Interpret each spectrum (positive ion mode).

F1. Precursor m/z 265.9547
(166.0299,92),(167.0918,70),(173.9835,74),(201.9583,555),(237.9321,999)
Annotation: Reads as inorganic or metal-containing ion. Elutes at 57.0 min. CE 35.

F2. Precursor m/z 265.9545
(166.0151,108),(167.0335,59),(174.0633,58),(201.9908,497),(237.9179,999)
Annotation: Reads as inorganic or metal-containing ion. A better scan would help confirm this. Elutes at 57.0 min. CE 35.

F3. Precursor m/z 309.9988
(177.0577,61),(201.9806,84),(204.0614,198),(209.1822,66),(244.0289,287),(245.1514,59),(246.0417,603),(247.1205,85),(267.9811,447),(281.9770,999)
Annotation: Reads as inorganic or metal-containing ion. A better scan would help confirm this. Elutes at 56.9 min. CE 35.

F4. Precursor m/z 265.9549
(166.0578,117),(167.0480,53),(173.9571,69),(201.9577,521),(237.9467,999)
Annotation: Reads as inorganic or metal-containing ion. A better scan would help confirm this. Elutes at 56.9 min. CE 35.

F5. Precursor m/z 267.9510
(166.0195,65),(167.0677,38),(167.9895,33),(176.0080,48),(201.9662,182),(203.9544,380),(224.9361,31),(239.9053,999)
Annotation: Reads as inorganic or metal-containing ion. Elutes at 57.0 min. CE 35.

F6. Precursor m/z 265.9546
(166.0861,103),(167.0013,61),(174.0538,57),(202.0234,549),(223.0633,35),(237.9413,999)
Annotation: Reads as inorganic or metal-containing ion. A better scan would help confirm this. Elutes at 56.9 min. CE 35.

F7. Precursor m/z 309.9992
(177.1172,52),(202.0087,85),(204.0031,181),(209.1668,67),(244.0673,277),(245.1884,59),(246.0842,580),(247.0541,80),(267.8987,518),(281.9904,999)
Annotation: Reads as inorganic or metal-containing ion. A better scan would help confirm this. Elutes at 56.9 min. CE 35.

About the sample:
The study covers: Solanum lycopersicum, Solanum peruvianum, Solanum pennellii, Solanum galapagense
MS platform: LTQ-FT (Thermo Fisher Scientific)
Sample: tissue: fruit; organism: Solanum pennellii; cultivar: LA0716
Study: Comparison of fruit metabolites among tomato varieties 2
